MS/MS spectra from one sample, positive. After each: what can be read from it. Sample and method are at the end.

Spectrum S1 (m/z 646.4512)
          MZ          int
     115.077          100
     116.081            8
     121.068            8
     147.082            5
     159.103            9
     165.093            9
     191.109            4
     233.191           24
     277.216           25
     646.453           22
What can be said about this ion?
Fragments with one fitting formula: 159.103 C8H15O3+, 115.077 C6H11O2+. Elutes at 7.7 min.

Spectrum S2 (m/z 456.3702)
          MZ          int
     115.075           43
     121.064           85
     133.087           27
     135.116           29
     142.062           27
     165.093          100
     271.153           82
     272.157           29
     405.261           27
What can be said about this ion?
Ion formula C26H50NO5+; adduct and structure open. This scan alone may not settle the call. Elutes at 7.8 min.

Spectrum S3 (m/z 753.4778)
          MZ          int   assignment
     201.169            7
     233.041            6
     319.074            5
     321.072            7
     321.257            4
     339.268           20 C22H36NaO+
     414.302           37
     415.303            9
     733.374            4
     753.478          100  precursor
Annotation?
Best ion formula, uncertain: C39H70NaO12+. This ion alone may not settle the call. Elutes at 7.9 min.

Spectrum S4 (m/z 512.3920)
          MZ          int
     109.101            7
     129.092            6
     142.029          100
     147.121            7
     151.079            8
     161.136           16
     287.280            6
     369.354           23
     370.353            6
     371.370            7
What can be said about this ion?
Fragments with one fitting formula: 109.101 C8H13+. Elutes at 8.1 min.

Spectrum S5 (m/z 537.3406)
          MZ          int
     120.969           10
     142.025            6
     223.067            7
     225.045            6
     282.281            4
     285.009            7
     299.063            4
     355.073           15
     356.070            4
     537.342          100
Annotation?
Best ion formula, uncertain: C28H50NaO8+. This ion alone may not settle the call. Elutes at 8.3 min.

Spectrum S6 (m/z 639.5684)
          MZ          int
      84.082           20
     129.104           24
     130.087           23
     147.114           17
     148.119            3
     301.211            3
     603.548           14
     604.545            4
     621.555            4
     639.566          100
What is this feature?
Neutral losses: 2 H2O to 603.548. Fragments with one fitting formula: 147.114 C6H15N2O2+, 130.087 C6H12NO2+, 129.104 C6H13N2O+, 84.082 C5H10N+. Elutes at 8.3 min.

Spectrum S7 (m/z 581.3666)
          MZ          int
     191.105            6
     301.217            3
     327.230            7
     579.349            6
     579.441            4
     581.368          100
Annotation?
Best ion formula, uncertain: C30H54NaO9+. This ion alone may not settle the call. Elutes at 8.3 min.

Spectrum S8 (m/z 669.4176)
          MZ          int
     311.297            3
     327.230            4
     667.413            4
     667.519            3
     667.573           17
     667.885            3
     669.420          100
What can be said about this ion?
Best ion formula, uncertain: C34H62NaO11+. This ion alone may not settle the call. Elutes at 8.3 min.

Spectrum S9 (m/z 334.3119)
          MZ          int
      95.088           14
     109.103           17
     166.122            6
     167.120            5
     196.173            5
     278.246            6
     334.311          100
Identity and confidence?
Ion formula C22H40NO+; adduct and structure open. This scan alone may not settle the call. Elutes at 8.4 min.

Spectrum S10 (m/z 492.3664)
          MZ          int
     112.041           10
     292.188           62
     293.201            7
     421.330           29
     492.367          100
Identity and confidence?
Ion formula C27H51NNaO5+; adduct and structure open. This ion alone may not settle the call. Elutes at 8.5 min.

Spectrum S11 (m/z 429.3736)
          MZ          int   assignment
     109.103            5
     137.099           11
     165.092          100  C10H13O2+
     166.096           11
     205.123            5  C13H17O2+
Annotation?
Likely formula C29H48O2 ([M+H]+, ion C29H49O2+). Class: Prenol lipids. Elutes at 8.8 min.
Possible structures for C29H48O2 [M+H]+ (probability): Cc1c(C)c2c(c(C)c1O)CCC(C)(C=CCC(C)CCCC(C)CCCC(C)C)O2, p=19%; Cc1c(C)c2c(c(C)c1O)CCC(C)(CCCC(C)CCCC(C)CCC1CC1C)O2, p=5%; C=C(C)C(CCC(C)CCCC(C)C)CCC1(C)CCc2c(C)c(O)c(C)c(C)c2O1, p=4%; CCCCCCCCCCCCCC=CCC1(C)CCc2c(C)c(O)c(C)c(C)c2O1, p=3%; none of these, p=69%

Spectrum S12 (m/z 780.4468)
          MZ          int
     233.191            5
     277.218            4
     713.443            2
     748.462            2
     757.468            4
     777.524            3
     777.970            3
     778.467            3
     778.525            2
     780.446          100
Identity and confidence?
Unassigned. Elutes at 8.8 min.

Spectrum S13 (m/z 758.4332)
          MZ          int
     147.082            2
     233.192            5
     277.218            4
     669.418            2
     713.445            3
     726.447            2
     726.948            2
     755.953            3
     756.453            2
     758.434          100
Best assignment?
No confident match or formula. Elutes at 8.8 min.

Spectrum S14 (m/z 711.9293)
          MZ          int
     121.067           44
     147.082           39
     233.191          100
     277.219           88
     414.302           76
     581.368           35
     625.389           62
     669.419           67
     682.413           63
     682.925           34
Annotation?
Fragments with one fitting formula: 121.067 C8H9O+. Elutes at 8.9 min.

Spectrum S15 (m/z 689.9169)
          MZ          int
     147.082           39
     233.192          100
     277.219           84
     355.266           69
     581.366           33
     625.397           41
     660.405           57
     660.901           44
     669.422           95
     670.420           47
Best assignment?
Unassigned. Elutes at 8.9 min.

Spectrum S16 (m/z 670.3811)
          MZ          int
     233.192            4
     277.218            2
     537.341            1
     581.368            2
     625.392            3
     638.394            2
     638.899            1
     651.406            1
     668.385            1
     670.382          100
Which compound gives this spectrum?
Not annotated. Elutes at 8.9 min.

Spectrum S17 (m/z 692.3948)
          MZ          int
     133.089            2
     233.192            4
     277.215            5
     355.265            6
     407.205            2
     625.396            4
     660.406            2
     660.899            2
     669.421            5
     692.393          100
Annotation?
No confident match or formula. Elutes at 8.9 min.

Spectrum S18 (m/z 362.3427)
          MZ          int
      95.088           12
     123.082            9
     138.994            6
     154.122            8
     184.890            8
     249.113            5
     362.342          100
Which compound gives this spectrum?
Best ion formula, uncertain: C24H44NO+. Elutes at 8.9 min.

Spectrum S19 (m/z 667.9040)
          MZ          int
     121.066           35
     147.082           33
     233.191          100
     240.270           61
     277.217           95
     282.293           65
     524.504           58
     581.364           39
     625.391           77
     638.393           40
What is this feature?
Fragments with one fitting formula: 121.066 C8H9O+. Elutes at 9.0 min.

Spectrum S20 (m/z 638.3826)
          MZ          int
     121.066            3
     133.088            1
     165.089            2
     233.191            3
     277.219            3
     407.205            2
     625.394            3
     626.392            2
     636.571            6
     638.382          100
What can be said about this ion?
Fragments with one fitting formula: 133.088 C6H13O3+, 121.066 C8H9O+. Elutes at 9.0 min.

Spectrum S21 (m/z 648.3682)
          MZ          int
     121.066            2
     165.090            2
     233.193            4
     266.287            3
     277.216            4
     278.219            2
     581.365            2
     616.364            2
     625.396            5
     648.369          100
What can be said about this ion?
Fragments with one fitting formula: 121.066 C8H9O+. Elutes at 9.0 min.

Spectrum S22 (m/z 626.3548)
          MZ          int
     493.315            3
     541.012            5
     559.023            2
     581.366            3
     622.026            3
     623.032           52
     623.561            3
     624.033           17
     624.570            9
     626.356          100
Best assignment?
Best ion formula, uncertain: C32H52NO11+. This scan alone may not settle the call. Elutes at 9.0 min.

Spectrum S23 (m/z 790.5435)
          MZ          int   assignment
     254.213            1 C15H28NO2+
     255.216            1
     790.544          100  precursor
Annotation?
Best ion formula, uncertain: C45H77NO8P+. This scan alone may not settle the call. Elutes at 9.1 min.

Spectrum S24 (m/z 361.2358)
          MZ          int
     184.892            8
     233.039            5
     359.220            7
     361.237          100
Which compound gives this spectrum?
Best ion formula, uncertain: C20H34NaO4+. This scan alone may not settle the call. Elutes at 9.1 min.

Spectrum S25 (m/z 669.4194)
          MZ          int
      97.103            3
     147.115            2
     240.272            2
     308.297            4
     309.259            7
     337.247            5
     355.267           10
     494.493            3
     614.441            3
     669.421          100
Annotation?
Likely siloxane background ion. This scan alone may not settle the call. Elutes at 9.2 min.

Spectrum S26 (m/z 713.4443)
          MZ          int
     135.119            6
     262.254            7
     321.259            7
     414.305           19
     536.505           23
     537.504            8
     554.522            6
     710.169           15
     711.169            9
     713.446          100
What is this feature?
Best ion formula, uncertain: C36H66NaO12+. This ion alone may not settle the call. Elutes at 9.3 min.

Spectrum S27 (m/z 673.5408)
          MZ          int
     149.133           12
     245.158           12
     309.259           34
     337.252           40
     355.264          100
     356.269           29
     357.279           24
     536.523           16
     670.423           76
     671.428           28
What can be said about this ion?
Ion formula C42H73O6+; adduct and structure open. This scan alone may not settle the call. Elutes at 9.4 min.

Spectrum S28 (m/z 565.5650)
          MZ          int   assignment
     281.295           17
     282.280           87  C18H36NO+
     283.285           24
     299.307           19 C18H39N2O+
     309.328           16  C20H41N2+
     310.312          100  C20H40NO+
     311.316           22
     312.318            4
     327.338           18 C20H43N2O+
     565.568           10  precursor
Best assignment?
Likely N-[2-(hexadecanoylamino)ethyl]octadecanamide, CCCCCCCCCCCCCCCCCC(=O)NCCNC(=O)CCCCCCCCCCCCCCC or a close isomer (C36H72N2O2, [M+H]+). Elutes at 9.4 min.
Possible structures for C36H72N2O2 [M+H]+ (probability): N-[2-(hexadecanoylamino)ethyl]octadecanamide, CCCCCCCCCCCCCCCCCC(=O)NCCNC(=O)CCCCCCCCCCCCCCC, p=73%; none of these, p=27%

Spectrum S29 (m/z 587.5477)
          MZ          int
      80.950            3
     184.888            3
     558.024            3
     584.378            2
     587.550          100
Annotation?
Ion formula C36H72N2NaO2+; adduct and structure open. This ion alone may not settle the call. Elutes at 9.4 min.

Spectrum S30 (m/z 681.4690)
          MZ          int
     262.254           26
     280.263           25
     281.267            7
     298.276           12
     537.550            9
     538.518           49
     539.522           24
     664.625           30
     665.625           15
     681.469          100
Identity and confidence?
No annotation. Elutes at 9.4 min.

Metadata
Species: Homo sapiens
Acquired on: maXis
Preparation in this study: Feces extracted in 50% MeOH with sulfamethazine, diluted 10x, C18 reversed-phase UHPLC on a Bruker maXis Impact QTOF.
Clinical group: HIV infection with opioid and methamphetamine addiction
Treatment: with buffer
Extract: 50% methanol
Method: C18 RP-UHPLC, Bruker maXis Impact
Material: feces
Dataset: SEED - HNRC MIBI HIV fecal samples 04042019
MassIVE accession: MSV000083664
